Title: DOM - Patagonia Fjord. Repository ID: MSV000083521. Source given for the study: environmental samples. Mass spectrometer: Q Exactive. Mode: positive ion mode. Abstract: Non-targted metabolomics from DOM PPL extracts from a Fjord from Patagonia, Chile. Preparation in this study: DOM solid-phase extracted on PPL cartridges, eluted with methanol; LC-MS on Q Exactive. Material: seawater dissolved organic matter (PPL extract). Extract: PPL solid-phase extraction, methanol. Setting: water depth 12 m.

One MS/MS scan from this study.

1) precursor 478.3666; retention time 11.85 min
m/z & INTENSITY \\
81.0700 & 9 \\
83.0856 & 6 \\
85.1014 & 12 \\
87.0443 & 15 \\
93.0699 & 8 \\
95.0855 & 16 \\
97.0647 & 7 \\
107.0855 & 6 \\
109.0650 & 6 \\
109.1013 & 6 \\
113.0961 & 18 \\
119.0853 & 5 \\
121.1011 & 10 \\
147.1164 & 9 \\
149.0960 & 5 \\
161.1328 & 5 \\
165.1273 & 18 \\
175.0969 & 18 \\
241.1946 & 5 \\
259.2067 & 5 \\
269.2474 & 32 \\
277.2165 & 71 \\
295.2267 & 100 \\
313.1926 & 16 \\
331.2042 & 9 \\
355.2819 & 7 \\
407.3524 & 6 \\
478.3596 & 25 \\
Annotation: By mass alone: 165.1273 C11H17O+, 161.1328 C12H17+, 149.0960 C10H13O+, 147.1164 C11H15+, 119.0853 C9H11+, 113.0961 C7H13O+, 109.1013 C8H13+, 109.0650 C7H9O+, 107.0855 C8H11+, 97.0647 C6H9O+, 95.0855 C7H11+, 93.0699 C7H9+, 87.0443 C4H7O2+, 85.1014 C6H13+, 83.0856 C6H11+, 81.0700 C6H9+.
